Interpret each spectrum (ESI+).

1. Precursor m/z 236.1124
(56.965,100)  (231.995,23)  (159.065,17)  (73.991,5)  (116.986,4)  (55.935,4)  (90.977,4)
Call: Ion formula C9H18NO6+; adduct and structure open. Much of the strong signal is not assigned to this ion. Retention 6.9 min.

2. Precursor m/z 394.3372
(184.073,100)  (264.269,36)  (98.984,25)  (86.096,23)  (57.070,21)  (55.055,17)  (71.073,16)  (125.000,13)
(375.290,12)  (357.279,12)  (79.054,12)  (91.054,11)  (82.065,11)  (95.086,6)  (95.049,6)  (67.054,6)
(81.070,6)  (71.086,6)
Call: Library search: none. No confident formula. Small ions: 95.086 C7H11+, 95.049 C6H7O+, 91.054 C7H7+, 86.096 C5H12N+, 82.065 C5H8N+, 81.070 C6H9+, 79.054 C6H7+, 71.086 C5H11+, 67.054 C5H7+, 57.070 C4H9+, 55.055 C4H7+. Retention 14.4 min.

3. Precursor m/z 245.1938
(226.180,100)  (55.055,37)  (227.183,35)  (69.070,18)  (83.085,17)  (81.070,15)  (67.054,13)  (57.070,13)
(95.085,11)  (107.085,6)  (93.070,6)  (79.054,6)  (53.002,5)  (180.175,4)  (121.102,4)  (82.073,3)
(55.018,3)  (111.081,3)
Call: Ion C13H26NO3+, likely [M+H]+ of C13H25NO3; structure open. What was isolated is the M+1 isotope of that ion. Estimated probability 0.90. Retention 8.9 min.

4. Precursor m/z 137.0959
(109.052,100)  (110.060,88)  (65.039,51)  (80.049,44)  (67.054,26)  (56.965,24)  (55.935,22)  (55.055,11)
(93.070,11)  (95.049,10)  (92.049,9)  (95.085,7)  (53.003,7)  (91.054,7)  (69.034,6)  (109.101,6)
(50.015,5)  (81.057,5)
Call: Best ion formula, uncertain: C9H13O+. Much of the strong signal is not assigned to this ion. Retention 7.5 min.

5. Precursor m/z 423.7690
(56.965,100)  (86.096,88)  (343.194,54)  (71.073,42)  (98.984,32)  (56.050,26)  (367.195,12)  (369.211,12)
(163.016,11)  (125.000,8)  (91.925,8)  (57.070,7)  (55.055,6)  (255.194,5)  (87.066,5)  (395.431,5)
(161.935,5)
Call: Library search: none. No confident formula. Small ions: 86.096 C5H12N+, 57.070 C4H9+, 56.050 C3H6N+, 55.055 C4H7+. Possible markers: 86.096 (leucine or isoleucine immonium). Retention 11.7 min.

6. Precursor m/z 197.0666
(55.055,100)[C4H7+]  (67.054,59)[C5H7+]  (81.070,45)  (69.070,40)[C5H9+]  (95.085,36)  (84.044,32)[C4H6NO+]  (79.054,26)  (55.018,19)[C3H3O+]
(197.067,11)[precursor]  (83.085,10)  (57.070,10)[C4H9+]  (93.070,9)  (53.002,9)[C3HO+]  (53.039,9)[C4H5+]  (56.050,7)[C3H6N+]  (70.065,7)[C4H8N+]
(84.081,7)  (91.054,6)
Call: Best ion formula, uncertain: C7H9N4O3+. Estimated probability 0.59. Retention 3.6 min.

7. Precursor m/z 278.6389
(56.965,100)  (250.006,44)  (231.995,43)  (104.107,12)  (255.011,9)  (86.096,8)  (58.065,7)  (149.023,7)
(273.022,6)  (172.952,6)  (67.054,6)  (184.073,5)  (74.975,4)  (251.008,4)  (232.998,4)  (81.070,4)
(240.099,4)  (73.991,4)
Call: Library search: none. No confident formula. Small ions: 67.054 C5H7+, 58.065 C3H8N+. Retention 12.0 min.

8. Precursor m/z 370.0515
(370.052,100)[precursor]  (158.043,62)[C5H5N5Na+]  (120.966,48)  (116.966,32)  (119.010,28)[C5H4NaO2+]  (63.943,20)  (234.997,19)  (250.093,12)
(97.028,12)[C5H5O2+]  (136.062,9)[C5H6N5+]  (355.023,8)  (337.017,7)  (313.356,7)  (80.945,6)  (124.850,6)  (56.965,5)
(124.027,5)  (56.050,5)[C3H6N+]
Call: [M+Na]+ of C10H14N5O7P; best candidate, uncertain: adenosine 5'-monophosphate, Nc1ncnc2c1ncn2C1OC(COP(=O)(O)O)C(O)C1O. Estimated probability 0.67. Retention 1.4 min.
Possible structures for C10H14N5O7P [M+Na]+ (probability): adenosine 5'-monophosphate, Nc1ncnc2c1ncn2C1OC(COP(=O)(O)O)C(O)C1O, p=0.67; 3'-AMP, Nc1ncnc2c1ncn2C1OC(CO)C(OP(=O)(O)O)C1O, p=0.03; not listed, p=0.30

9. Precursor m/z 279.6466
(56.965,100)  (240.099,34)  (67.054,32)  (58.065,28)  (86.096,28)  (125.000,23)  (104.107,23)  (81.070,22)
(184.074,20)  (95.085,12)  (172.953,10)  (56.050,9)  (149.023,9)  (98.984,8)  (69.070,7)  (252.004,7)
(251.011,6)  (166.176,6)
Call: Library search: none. No confident formula. Small ions: 69.070 C5H9+, 67.054 C5H7+, 58.065 C3H8N+, 56.050 C3H6N+. Retention 12.7 min.

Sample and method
Source: Homo sapiens
MS platform: Q Exactive
Study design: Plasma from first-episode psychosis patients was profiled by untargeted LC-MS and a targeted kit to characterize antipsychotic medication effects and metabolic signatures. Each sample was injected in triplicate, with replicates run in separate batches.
Material: plasma
Clinical group: first episode psychosis
Study: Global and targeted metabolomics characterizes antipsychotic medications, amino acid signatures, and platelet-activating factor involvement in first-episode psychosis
